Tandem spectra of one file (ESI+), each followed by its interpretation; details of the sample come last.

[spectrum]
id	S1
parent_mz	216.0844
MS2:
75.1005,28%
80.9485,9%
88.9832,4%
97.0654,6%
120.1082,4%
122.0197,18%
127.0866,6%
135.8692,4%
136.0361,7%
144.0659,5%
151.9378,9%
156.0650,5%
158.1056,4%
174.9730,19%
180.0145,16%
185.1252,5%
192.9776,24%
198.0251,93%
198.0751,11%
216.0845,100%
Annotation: Mass differences fit H2O to 198.0751. Small ions: 144.0659 C6H10NO3+. No confident formula. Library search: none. Elutes at 36 s.

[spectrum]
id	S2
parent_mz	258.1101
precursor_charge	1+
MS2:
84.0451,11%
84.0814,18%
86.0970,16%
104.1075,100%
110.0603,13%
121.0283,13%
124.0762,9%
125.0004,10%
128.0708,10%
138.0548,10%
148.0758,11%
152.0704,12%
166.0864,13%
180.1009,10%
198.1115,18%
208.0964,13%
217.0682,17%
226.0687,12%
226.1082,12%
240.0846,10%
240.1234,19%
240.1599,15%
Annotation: Composition C8H21NO6P+; not identified further. Likely class: Glycerophospholipids. A better scan would help confirm this. (p = 0.98). Elutes at 37 s.
Peak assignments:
- 84.0451 C4H6NO+ loss of C4H15O5P
- 84.0814 C5H10N+ loss of C3H11O6P
- 86.0970 C5H12N+ loss of C3H9O6P
- 104.1075 C5H14NO+ loss of C3H7O5P
- 110.0603 C6H8NO+ loss of C2H13O5P
- 121.0283 C7H5O2+ loss of CH16NO4P
- 124.0762 C7H10NO+ loss of CH11O5P
- 125.0004 C2H6O4P+ loss of C6H15NO2
- 128.0708 C6H10NO2+ loss of C2H11O4P
- 138.0548 C7H8NO2+ loss of CH13O4P
- 152.0704 C8H10NO2+ loss of H11O4P

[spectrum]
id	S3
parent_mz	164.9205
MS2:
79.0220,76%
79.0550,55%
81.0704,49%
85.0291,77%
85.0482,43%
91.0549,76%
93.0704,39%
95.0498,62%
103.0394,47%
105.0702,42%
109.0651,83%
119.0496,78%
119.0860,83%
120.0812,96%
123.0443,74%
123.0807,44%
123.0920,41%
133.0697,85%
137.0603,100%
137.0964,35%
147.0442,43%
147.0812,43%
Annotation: No confident formula. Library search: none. Elutes at 36 s.

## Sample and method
Source given for the study: environmental samples
Mass spectrometer: Q Exactive
Preparation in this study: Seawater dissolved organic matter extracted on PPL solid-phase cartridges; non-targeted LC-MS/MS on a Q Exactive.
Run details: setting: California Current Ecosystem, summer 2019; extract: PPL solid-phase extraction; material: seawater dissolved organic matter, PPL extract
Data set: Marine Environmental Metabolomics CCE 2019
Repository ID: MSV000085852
